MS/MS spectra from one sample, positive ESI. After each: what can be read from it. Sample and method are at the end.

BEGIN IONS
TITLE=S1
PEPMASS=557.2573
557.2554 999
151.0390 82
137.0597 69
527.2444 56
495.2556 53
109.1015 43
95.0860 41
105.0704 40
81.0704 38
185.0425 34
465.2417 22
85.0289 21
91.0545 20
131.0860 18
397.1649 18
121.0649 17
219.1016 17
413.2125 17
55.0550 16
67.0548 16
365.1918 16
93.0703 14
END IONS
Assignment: Small ions: 109.1015 C8H13+, 105.0704 C8H9+, 95.0860 C7H11+. Energy setting: 27.5.

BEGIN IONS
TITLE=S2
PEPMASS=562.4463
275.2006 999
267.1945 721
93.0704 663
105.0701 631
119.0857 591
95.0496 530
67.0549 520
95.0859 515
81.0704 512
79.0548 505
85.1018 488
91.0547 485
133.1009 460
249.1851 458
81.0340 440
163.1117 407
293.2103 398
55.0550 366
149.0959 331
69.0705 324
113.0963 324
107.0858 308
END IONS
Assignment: Assigned ions: 275.2006 C18H27O2+, 105.0701 C8H9+, 93.0704 C7H9+. Tentative composition C34H60NO5+. Estimated probability 0.83. Energy setting: 27.5.

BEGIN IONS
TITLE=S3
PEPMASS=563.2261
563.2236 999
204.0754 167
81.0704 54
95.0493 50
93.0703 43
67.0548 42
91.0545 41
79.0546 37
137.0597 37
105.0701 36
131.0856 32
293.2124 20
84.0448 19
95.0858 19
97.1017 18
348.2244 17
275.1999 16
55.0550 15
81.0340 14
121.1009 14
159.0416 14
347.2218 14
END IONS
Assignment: Small ions: 95.0493 C6H7O+, 93.0703 C7H9+, 81.0704 C6H9+. Energy setting: 27.5.

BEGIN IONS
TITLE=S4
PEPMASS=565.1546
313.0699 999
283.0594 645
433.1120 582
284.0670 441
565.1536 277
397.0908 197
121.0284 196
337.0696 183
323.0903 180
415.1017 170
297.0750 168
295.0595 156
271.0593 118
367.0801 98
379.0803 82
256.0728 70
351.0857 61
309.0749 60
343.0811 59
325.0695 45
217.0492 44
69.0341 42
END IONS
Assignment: Losses from the precursor: C5H8O4 to 433.1120. Main product ions: 433.1120 C21H21O10+, 397.0908 C21H17O8+, 337.0696 C19H13O6+, 313.0699 C17H13O6+, 283.0594 C16H11O5+, 121.0284 C7H5O2+. Tentatively O=c1cc(-c2ccc(O)cc2)oc2c(C3OC(CO)C(O)C(O)C3OC3OC(CO)C(O)C3O)c(O)cc(O)c12 or a related isomer (C26H28O14, [M+H]+). Estimated probability 0.52. Energy setting: 27.5.
Possible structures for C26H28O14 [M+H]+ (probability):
  Isovitexin 2''-O-arabinoside, O=c1cc(-c2ccc(O)cc2)oc2cc(O)c(C3OC(CO)C(O)C(O)C3OC3OCC(O)C(O)C3O)c(O)c12 10%
  O=c1cc(-c2ccc(O)cc2)oc2c(C3OC(CO)C(O)C(O)C3OC3OCC(O)C(O)C3O)c(O)cc(O)c12 6%
  O=c1cc(-c2ccc(O)cc2)oc2c(C3OC(CO)C(O)C(O)C3OC3OC(CO)C(O)C3O)c(O)cc(O)c12 4%
  none of these 80%

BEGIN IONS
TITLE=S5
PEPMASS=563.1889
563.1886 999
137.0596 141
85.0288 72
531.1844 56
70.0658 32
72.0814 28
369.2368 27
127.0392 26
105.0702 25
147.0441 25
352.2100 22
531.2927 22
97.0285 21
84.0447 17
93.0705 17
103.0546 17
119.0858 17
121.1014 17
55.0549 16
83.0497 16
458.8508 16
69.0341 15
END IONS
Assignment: Small ions: 85.0288 C4H5O2+, 72.0814 C4H10N+, 70.0658 C4H8N+. Energy setting: 27.5.

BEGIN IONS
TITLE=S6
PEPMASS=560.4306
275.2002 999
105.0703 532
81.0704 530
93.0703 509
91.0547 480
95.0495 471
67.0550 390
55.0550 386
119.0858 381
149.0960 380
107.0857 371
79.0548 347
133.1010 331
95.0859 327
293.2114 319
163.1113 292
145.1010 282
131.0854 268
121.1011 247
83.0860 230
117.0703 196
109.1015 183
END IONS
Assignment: Ranked ion formulas (unconfirmed): C34H58NO5+, score 0.86. Assuming C34H58NO5+: fragment formulas: 275.2002 C18H27O2+, 105.0703 C8H9+. Energy setting: 27.5.

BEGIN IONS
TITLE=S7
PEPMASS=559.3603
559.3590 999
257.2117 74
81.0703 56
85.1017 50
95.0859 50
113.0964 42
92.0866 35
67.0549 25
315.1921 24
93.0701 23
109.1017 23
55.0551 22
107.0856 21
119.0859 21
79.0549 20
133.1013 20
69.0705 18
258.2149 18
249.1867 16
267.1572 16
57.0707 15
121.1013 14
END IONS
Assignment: Small ions: 95.0859 C7H11+, 85.1017 C6H13+, 81.0703 C6H9+. Energy setting: 27.5.

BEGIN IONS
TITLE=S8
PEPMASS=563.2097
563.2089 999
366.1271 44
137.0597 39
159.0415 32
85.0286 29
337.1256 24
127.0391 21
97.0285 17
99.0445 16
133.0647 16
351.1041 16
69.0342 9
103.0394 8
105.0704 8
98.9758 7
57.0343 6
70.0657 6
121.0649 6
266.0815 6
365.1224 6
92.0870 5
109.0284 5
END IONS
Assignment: Small ions: 127.0391 C6H7O3+, 97.0285 C5H5O2+, 85.0286 C4H5O2+. Energy setting: 27.5.

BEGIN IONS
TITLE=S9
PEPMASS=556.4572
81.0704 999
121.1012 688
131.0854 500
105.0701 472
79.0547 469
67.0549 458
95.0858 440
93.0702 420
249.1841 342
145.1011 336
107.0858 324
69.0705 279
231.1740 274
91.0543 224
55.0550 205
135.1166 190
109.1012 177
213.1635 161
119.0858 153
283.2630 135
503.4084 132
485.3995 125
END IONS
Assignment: Fragments: 131.0854 C10H11+, 121.1012 C9H13+, 81.0704 C6H9+. Tentative composition C32H62NO6+. Estimated probability 0.60. Energy setting: 27.5.

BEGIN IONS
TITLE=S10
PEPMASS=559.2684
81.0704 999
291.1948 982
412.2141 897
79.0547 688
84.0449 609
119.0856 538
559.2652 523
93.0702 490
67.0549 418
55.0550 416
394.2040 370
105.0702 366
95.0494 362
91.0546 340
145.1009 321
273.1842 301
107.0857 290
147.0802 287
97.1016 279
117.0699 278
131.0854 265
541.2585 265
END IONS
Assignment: Losses from the precursor: H2O to 541.2585. Small ions: 84.0449 C4H6NO+, 81.0704 C6H9+, 79.0547 C6H7+. Ranked ion formulas (unconfirmed): C26H43N2O9S+, score 0.10. Energy setting: 27.5.

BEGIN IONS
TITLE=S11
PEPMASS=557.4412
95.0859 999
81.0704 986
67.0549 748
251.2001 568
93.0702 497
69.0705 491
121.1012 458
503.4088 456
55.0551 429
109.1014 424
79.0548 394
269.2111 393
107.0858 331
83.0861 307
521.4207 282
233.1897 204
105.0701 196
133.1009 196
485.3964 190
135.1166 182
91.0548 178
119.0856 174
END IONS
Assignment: Losses from the precursor: 2 H2O to 521.4207, 3 H2O to 503.4088. Fragments: 95.0859 C7H11+, 81.0704 C6H9+. C32H61O7+; most likely C32H60O7 as [M+H]+. No structure assigned. Estimated probability 0.89. Energy setting: 27.5.

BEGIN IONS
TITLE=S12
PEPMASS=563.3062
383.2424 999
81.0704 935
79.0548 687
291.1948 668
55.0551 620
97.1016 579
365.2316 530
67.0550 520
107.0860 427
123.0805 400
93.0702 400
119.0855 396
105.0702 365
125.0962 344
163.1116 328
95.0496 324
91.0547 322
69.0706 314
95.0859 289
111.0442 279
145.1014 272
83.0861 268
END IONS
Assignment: Losses from the precursor: C6H12O6 to 383.2424. Peaks explained: 383.2424 C21H35O6+, 291.1948 C18H27O3+, 81.0704 C6H9+, 79.0548 C6H7+. C27H47O12+; most likely C27H46O12 as [M+H]+. No structure assigned. Estimated probability 0.82. Energy setting: 27.5.

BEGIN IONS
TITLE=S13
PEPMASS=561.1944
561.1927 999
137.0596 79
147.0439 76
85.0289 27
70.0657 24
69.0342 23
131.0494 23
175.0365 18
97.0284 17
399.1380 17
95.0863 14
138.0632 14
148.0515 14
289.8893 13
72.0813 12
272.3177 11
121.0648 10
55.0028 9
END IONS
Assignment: Small ions: 85.0289 C4H5O2+, 70.0657 C4H8N+, 69.0342 C4H5O+. Energy setting: 27.5.

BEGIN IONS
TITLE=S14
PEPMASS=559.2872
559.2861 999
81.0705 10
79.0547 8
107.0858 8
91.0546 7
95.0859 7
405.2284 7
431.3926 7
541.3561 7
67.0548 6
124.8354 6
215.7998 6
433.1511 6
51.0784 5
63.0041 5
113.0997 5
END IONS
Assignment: Assigned ions: 107.0858 C8H11+, 81.0705 C6H9+, 79.0547 C6H7+. Tentative composition C29H44NaO9+. Estimated probability 0.81. Energy setting: 27.5.

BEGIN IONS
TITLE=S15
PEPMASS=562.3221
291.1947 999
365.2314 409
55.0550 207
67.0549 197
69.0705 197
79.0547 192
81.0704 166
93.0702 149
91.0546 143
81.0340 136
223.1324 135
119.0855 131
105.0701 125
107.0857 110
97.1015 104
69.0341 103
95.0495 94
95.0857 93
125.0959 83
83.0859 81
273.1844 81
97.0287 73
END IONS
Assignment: C27H48NO11+; most likely C27H44O11 as [M+NH4]+. No structure assigned. Estimated probability 0.87. Energy setting: 27.5.

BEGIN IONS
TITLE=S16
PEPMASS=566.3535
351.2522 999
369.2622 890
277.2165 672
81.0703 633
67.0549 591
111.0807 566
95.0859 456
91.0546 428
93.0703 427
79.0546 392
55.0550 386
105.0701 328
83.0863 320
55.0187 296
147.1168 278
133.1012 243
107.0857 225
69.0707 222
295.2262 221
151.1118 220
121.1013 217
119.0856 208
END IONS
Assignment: Small ions: 111.0807 C7H11O+, 81.0703 C6H9+, 67.0549 C5H7+. Energy setting: 27.5.

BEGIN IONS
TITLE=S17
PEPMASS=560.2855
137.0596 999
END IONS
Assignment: Ranked ion formulas (unconfirmed): C30H42NO9+, score 0.86. Energy setting: 27.5.

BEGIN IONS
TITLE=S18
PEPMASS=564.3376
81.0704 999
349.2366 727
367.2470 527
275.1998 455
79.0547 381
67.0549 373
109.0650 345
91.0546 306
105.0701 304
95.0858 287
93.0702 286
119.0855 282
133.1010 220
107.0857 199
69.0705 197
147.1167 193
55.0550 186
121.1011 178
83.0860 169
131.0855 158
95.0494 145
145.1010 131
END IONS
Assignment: Peaks explained: 367.2470 C21H35O5+, 275.1998 C18H27O2+, 109.0650 C7H9O+, 81.0704 C6H9+, 79.0547 C6H7+, 67.0549 C5H7+. A weak lead: MGMG 18:3;O2, C27H46O11, [M+NH4]+. Estimated probability 0.51. Energy setting: 27.5.

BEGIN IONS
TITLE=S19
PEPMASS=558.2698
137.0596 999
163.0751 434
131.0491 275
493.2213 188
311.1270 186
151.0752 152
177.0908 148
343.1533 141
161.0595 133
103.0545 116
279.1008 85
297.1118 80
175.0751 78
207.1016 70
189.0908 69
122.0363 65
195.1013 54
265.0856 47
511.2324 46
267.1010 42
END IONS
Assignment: Peaks explained: 493.2213 C29H33O7+, 163.0751 C10H11O2+, 137.0596 C8H9O2+, 131.0491 C9H7O+. Tentatively COc1cc(CC(CO)Oc2ccc(C3Oc4c(OC)cc(CCCO)cc4C3CO)cc2OC)ccc1O or a related isomer (C30H36O9, [M+NH4]+). Estimated probability 0.51. Energy setting: 27.5.
Possible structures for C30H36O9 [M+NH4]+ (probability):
  COc1cc(CC(CO)Oc2ccc(C3Oc4c(OC)cc(CCCO)cc4C3CO)cc2OC)ccc1O 35%
  COc1cc(CC(CO)C(CO)Cc2cc(OC)c3c(c2)C(CO)C(c2ccc(O)c(OC)c2)O3)ccc1O 5%
  none of these 60%

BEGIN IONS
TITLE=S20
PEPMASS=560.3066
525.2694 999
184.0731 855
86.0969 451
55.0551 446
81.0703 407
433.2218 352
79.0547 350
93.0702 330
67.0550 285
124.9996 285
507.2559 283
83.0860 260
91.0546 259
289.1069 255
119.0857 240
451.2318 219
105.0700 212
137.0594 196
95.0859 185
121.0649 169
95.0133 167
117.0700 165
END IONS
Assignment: Losses from the precursor: H2O + NH3 to 525.2694. Small ions: 86.0969 C5H12N+, 81.0703 C6H9+, 79.0547 C6H7+. Energy setting: 27.5.

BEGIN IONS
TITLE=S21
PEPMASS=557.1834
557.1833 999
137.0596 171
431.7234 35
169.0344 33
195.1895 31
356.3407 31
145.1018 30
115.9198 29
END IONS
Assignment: Small ions: 145.1018 C11H13+. Ranked ion formulas (unconfirmed): C29H33O9S+, score 0.26; C23H34NaO14+, score 0.12. Energy setting: 27.5.

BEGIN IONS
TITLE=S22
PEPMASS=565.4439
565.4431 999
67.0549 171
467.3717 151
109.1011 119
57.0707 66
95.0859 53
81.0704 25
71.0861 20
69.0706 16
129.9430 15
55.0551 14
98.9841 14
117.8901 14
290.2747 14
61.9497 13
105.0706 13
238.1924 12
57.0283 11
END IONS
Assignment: Small ions: 109.1011 C8H13+, 95.0859 C7H11+, 67.0549 C5H7+. Ranked ion formulas (unconfirmed): C32H62NaO6+, score 0.24; C34H61O6+, score 0.20. Energy setting: 27.5.

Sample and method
Study organism: Cycas revoluta
Mass spectrometer: Q Exactive
Data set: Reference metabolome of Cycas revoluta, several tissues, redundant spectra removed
